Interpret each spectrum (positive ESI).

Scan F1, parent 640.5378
57.071 21 C4H9+
59.061 27
71.086 26 C5H11+
73.065 7 C4H9O+
85.102 20 C6H13+
88.113 6
89.060 100
91.932 27
97.102 8 C7H13+
133.086 56
137.890 6
177.113 8
177.913 6
229.022 6
241.967 6
245.173 5
286.199 5
341.342 8 C22H45O2+
431.376 5
623.506 37
624.512 9
640.535 33 C34H74NO9+ precursor
Call: Tentatively CCCCCCCCCCCCCCCCCCOCCOCCOCCOCCOCCOCCOCCOCCO or a related isomer (C34H70O9, [M+NH4]+). Class: Organooxygen compounds. RT = 7.6 min.
Candidates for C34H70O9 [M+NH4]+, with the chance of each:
  CCCCCCCCCCCCCCCCCCOCCOCCOCCOCCOCCOCCOCCOCCO 62%
  other 38%

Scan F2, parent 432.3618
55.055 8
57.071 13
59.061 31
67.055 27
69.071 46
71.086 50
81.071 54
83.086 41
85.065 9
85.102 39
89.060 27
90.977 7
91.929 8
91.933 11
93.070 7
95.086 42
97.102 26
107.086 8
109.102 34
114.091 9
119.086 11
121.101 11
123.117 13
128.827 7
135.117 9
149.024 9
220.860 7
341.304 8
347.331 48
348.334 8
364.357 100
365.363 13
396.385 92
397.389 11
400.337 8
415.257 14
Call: Mass differences fit HCl to 396.385. Low-mass fragments fit 135.117 C10H15+, 119.086 C9H11+, 109.102 C8H13+, 107.086 C8H11+, 97.102 C7H13+, 95.086 C7H11+, 93.070 C7H9+, 89.060 C4H9O2+, 85.102 C6H13+, 83.086 C6H11+, 81.071 C6H9+, 71.086 C5H11+, 69.071 C5H9+, 67.055 C5H7+, 59.061 C2H7N2+, 57.071 C4H9+, 55.055 C4H7+. Possible markers: 89.060 (polyethylene glycol unit). RT = 7.6 min

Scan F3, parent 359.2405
57.071 6 C4H9+
57.073 1
59.061 2
67.055 1 C5H7+
71.086 8 C5H11+
81.071 2 C6H9+
85.102 4 C6H13+
91.930 11
95.086 3 C7H11+
97.102 1 C7H13+
109.101 1 C8H13+
221.255 1
227.027 1
287.245 1
298.312 1
337.354 1
341.304 4
359.241 100 C17H36NaO6+ precursor
Call: Ion C17H36NaO6+, likely [M+Na]+ of C17H36O6; structure open. Class: Organooxygen compounds. This ion alone may not settle the call. RT = 7.6 min

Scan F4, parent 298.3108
57.071 9 C4H9+
59.061 8
60.045 5 C2H6NO+
71.086 6 C5H11+
81.071 7 C6H9+
83.086 6 C6H11+
85.102 6 C6H13+
91.933 18
95.086 10 C7H11+
298.311 100 C19H40NO+ precursor
Call: Ion C19H40NO+, likely [M+H]+ of C19H39NO; structure open. A better scan would help confirm this. RT = 7.7 min.
Candidates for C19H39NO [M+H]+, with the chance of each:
  nonadecanamide, CCCCCCCCCCCCCCCCCCC(N)=O 10%
  1-aminononadecan-2-one, CCCCCCCCCCCCCCCCCC(=O)CN 3%
  other 87%

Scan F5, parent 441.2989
57.071 38 C4H9+
59.061 100
61.887 4
71.086 52 C5H11+
78.962 4
80.872 4
83.050 6 C5H7O+
85.102 29 C6H13+
87.045 6 C4H7O2+
91.931 12
101.060 42 C5H9O2+
102.128 5
111.045 42 C6H7O2+
129.055 43 C6H9O3+
147.066 37 C6H11O4+
200.976 5
441.300 11 C26H42NaO4+ precursor
Call: The ion is C26H42NaO4+. Class: Benzene and substituted derivatives. This ion alone may not settle the call. RT = 7.7 min

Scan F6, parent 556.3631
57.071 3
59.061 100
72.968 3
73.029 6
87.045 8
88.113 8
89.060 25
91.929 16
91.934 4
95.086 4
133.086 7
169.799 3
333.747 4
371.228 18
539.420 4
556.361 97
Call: Low-mass fragments fit 89.060 C4H9O2+, 88.113 C5H14N+, 87.045 C4H7O2+, 73.029 C3H5O2+, 59.061 C2H7N2+. Possible markers: 89.060 (polyethylene glycol unit). RT = 7.7 min

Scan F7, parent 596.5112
57.071 12 C4H9+
59.061 32
67.055 5 C5H7+
69.070 7 C5H9+
71.086 28 C5H11+
73.065 5 C4H9O+
81.071 5 C6H9+
84.912 5
85.102 9 C6H13+
88.113 11
89.060 100
91.928 10
91.933 10
102.128 7
111.117 4 C8H15+
125.889 5
133.086 48
177.112 9
250.175 6
271.912 5
354.763 5
385.369 5
390.099 5
505.862 6
561.493 8
579.487 51 C32H67O8+ (NH3 lost)
580.488 21
596.509 21 C32H70NO8+ precursor
Call: Tentatively CCCCCCCCCCCCCCCCCCOCCOCCOCCOCCOCCOCCOCCO or a related isomer (C32H66O8, [M+NH4]+). Class: Organooxygen compounds. RT = 7.7 min.
Candidates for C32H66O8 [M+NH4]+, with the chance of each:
  CCCCCCCCCCCCCCCCCCOCCOCCOCCOCCOCCOCCOCCO 58%
  other 42%

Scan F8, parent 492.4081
59.061 61
60.065 2
60.082 8 C3H10N+
88.113 10 C5H14N+
90.977 2
91.930 6
102.128 100 C6H16N+
270.243 3
Call: Tentative composition C30H54NO4+. RT = 7.7 min

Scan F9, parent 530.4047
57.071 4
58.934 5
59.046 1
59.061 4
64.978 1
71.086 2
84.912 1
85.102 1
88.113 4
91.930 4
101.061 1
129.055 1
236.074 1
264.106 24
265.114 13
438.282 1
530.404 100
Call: Low-mass fragments fit 88.113 C5H14N+, 71.086 C5H11+, 59.061 C2H7N2+, 57.071 C4H9+. RT = 7.7 min

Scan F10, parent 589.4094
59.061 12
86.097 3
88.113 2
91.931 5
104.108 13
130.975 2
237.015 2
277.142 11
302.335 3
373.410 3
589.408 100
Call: Low-mass fragments fit 104.108 C5H14NO+, 88.113 C5H14N+, 86.097 C5H12N+, 59.061 C2H7N2+. Possible markers: 104.108 (choline), 86.097 (leucine or isoleucine immonium). RT = 7.8 min

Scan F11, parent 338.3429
57.071 21 C4H9+
59.061 24
60.082 11 C3H10N+
67.055 5 C5H7+
69.071 11 C5H9+
71.086 22 C5H11+
78.008 4
83.086 21 C6H11+
85.102 4 C6H13+
91.932 44
93.071 6 C7H9+
95.086 8 C7H11+
97.102 24 C7H13+
103.076 11
111.054 5
111.117 5 C8H15+
114.092 7 C6H12NO+
175.892 5
186.830 5
298.312 100 C19H40NO+ (C3H4 lost)
305.985 5
321.316 7 C22H41O+ (NH3 lost)
338.343 48 C22H44NO+ precursor
Call: A weak lead: FA 22:1 amide, C22H43NO, [M+H]+. RT = 7.8 min

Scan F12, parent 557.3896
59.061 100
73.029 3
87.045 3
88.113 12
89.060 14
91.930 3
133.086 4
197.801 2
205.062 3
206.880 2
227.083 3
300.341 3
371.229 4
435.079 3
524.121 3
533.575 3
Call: Low-mass fragments fit 89.060 C4H9O2+, 88.113 C5H14N+, 59.061 C2H7N2+. RT = 7.8 min

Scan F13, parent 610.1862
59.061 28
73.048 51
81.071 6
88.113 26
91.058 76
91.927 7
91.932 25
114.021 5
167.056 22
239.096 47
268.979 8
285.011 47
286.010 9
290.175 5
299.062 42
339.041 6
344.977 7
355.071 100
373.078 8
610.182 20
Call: Reads as siloxane background ion. RT = 7.8 min

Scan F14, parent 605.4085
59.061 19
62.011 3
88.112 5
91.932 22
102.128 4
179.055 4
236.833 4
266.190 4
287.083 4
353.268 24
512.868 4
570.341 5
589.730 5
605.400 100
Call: Low-mass fragments fit 102.128 C6H16N+, 88.112 C5H14N+, 59.061 C2H7N2+. RT = 7.8 min

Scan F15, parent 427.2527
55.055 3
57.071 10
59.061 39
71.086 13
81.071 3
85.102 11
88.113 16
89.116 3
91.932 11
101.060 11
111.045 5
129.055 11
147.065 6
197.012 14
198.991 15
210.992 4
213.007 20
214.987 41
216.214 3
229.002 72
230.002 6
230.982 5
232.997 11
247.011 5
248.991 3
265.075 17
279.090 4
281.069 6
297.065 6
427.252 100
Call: Low-mass fragments fit 88.113 C5H14N+, 85.102 C6H13+, 71.086 C5H11+, 59.061 C2H7N2+, 57.071 C4H9+. RT = 7.8 min

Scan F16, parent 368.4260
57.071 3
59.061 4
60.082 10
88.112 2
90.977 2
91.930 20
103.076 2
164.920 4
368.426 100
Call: Ion C25H54N+, likely [M]+ of C25H54N; structure open. RT = 7.9 min

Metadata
Species: Homo sapiens
MS platform: Q-Exactive
Preparation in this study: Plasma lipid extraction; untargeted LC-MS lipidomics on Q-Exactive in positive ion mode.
Clinical group: normal control
Method: positive mode LC-MS, Q-Exactive
Material: plasma
Study: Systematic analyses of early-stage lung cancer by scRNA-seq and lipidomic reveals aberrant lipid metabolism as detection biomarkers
